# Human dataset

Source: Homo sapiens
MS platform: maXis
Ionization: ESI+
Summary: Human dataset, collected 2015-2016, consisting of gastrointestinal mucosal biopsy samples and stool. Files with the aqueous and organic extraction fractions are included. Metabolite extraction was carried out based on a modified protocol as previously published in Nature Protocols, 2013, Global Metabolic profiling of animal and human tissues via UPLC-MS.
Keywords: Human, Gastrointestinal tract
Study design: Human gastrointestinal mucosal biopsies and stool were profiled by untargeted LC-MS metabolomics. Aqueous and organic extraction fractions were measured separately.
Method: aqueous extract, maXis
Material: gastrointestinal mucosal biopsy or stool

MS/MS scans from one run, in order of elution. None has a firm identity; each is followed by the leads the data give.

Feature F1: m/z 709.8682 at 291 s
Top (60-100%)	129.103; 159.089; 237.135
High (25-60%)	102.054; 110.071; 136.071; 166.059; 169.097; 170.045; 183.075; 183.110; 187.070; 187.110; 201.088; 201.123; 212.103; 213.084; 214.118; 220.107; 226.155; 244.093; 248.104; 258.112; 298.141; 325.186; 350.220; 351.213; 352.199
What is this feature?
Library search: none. No formula scored well. Small ions: 102.054 C4H8NO2+.

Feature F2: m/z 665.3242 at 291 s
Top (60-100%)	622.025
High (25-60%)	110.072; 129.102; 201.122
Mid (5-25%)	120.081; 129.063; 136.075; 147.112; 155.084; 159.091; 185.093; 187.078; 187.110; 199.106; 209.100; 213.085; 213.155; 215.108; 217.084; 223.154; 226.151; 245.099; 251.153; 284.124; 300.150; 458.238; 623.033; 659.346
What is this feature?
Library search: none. No formula scored well. Small ions: 159.091 C10H11N2+, 155.084 C12H11+, 147.112 C6H15N2O2+. Often a marker: 159.091 (tryptophan immonium); isomers are possible.

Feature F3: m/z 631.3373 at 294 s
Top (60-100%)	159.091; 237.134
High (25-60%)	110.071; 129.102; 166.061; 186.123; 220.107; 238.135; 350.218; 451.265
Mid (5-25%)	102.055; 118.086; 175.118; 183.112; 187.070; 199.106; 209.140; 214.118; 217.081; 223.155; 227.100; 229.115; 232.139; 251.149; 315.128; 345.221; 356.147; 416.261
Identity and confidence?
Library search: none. No formula scored well. Small ions: 159.091 C10H11N2+, 118.086 C5H12NO2+, 102.055 C4H8NO2+. Often a marker: 159.091 (tryptophan immonium); isomers are possible.

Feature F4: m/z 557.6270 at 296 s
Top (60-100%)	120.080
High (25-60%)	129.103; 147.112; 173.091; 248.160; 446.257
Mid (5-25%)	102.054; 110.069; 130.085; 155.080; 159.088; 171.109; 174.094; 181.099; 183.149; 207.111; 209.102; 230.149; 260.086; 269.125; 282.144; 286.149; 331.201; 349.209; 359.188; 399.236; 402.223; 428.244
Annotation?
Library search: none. No formula scored well. Small ions: 173.091 C7H13N2O3+, 147.112 C6H15N2O2+, 102.054 C4H8NO2+.

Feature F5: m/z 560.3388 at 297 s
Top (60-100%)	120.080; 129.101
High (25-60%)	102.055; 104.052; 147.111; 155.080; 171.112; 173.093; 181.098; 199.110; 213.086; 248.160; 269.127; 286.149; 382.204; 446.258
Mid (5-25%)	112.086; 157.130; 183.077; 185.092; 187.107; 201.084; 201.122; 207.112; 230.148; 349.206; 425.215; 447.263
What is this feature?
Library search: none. No formula scored well. Small ions: 147.111 C6H15N2O2+, 112.086 C5H10N3+, 102.055 C4H8NO2+.

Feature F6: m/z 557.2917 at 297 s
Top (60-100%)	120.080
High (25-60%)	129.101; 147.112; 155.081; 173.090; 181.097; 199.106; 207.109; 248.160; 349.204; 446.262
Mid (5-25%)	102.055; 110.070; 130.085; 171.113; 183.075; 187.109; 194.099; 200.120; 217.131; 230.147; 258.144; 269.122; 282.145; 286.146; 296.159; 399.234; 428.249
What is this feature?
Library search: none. No formula scored well. Precursor loses C5H7NO3 to 428.249. Small ions: 147.112 C6H15N2O2+, 102.055 C4H8NO2+.

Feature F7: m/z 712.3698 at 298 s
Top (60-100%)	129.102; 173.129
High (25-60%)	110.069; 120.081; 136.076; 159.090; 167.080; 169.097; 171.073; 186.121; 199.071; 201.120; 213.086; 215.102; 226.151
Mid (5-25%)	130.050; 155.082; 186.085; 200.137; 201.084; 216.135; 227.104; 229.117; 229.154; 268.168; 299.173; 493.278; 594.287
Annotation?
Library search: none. No formula scored well. Small ions: 136.076 C8H10NO+, 130.050 C5H8NO3+. Often a marker: 136.076 (tyrosine immonium); isomers are possible.

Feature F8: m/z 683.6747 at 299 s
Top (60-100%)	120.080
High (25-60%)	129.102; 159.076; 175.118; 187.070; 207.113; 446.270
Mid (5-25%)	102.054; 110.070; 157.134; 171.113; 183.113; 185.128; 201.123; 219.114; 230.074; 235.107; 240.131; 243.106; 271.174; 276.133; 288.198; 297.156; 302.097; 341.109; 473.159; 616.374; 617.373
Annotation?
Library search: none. No formula scored well. Small ions: 159.076 C6H11N2O3+, 110.070 C5H8N3+, 102.054 C4H8NO2+. Often a marker: 110.070 (histidine immonium); isomers are possible.

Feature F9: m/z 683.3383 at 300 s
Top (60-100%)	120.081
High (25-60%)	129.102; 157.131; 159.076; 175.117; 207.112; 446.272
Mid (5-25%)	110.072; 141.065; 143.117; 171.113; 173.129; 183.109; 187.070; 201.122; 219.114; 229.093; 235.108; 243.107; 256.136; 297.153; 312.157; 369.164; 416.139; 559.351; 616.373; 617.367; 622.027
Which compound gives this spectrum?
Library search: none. No formula scored well. Small ions: 141.065 C6H9N2O2+.

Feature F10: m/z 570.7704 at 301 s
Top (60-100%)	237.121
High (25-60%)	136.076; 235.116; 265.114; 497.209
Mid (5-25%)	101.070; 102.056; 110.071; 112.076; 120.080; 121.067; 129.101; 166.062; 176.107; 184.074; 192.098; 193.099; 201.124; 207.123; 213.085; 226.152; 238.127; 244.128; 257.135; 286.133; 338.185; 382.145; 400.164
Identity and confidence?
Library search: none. No formula scored well. Small ions: 136.076 C8H10NO+, 112.076 C6H10NO+, 101.070 C4H9N2O+. Often a marker: 136.076 (tyrosine immonium); isomers are possible.

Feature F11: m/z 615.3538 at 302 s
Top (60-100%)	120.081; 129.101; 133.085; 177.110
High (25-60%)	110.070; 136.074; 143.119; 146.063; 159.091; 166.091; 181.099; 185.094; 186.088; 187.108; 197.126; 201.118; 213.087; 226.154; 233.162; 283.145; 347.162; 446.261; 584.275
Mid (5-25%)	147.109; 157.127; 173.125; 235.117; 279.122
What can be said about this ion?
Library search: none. No formula scored well. Small ions: 159.091 C10H11N2+. Often a marker: 159.091 (tryptophan immonium); isomers are possible.

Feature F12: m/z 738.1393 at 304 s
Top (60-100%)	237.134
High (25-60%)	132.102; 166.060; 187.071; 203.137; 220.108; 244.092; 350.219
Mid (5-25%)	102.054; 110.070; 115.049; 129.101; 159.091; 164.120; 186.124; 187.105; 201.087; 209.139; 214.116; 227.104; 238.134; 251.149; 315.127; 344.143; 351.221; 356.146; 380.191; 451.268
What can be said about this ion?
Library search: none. No formula scored well. Small ions: 159.091 C10H11N2+, 132.102 C6H14NO2+, 115.049 C4H7N2O2+, 110.070 C5H8N3+, 102.054 C4H8NO2+. Often a marker: 159.091 (tryptophan immonium), 110.070 (histidine immonium); isomers are possible.

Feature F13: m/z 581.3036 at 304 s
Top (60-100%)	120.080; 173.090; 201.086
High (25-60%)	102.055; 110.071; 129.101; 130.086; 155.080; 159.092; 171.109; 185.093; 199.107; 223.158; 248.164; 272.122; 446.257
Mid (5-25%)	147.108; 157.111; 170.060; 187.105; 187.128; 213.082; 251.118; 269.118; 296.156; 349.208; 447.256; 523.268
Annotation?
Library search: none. No formula scored well. Small ions: 102.055 C4H8NO2+.

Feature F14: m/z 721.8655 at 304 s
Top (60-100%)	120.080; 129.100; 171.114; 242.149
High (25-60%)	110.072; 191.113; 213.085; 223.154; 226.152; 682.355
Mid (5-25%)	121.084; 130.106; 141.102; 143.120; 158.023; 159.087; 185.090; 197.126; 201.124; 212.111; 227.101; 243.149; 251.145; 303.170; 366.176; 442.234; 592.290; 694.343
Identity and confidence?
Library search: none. No formula scored well. Small ions: 141.102 C7H13N2O+.

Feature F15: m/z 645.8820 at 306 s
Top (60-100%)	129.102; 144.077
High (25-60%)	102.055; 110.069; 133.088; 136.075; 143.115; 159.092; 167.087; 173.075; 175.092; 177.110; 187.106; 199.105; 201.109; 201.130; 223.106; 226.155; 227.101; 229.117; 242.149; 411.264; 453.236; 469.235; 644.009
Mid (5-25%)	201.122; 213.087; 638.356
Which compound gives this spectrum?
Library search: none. No formula scored well. Small ions: 102.055 C4H8NO2+.

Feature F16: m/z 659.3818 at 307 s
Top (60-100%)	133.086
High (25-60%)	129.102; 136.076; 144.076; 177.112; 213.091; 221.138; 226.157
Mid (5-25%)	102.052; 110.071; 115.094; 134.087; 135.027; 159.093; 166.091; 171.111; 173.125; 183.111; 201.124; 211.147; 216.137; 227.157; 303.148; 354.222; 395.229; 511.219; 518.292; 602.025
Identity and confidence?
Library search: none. No formula scored well. Small ions: 144.076 C5H10N3O2+, 136.076 C8H10NO+, 133.086 C6H13O3+. Often a marker: 136.076 (tyrosine immonium), 133.086 (polyethylene glycol unit); isomers are possible.

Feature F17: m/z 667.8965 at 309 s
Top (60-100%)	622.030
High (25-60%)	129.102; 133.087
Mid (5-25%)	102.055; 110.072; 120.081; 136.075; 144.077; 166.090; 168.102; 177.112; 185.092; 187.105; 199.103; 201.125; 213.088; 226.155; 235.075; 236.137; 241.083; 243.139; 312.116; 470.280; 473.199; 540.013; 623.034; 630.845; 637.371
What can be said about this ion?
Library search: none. No formula scored well. Small ions: 168.102 C9H14NO2+, 102.055 C4H8NO2+.

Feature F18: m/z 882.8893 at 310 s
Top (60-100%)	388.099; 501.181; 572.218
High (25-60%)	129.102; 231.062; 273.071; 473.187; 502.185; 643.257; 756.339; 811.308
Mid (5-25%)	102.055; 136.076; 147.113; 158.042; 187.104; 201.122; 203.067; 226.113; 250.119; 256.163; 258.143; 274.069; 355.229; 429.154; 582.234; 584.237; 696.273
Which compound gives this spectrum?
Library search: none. No formula scored well. Small ions: 136.076 C8H10NO+, 102.055 C4H8NO2+. Often a marker: 136.076 (tyrosine immonium); isomers are possible.

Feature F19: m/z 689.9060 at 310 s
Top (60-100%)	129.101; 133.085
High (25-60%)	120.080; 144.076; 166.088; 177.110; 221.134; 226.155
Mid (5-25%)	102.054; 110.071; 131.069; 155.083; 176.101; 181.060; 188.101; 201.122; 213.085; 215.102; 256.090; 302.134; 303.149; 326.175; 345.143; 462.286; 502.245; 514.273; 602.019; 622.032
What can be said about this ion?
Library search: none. No formula scored well. Small ions: 144.076 C5H10N3O2+, 110.071 C5H8N3+, 102.054 C4H8NO2+. Often a marker: 110.071 (histidine immonium); isomers are possible.
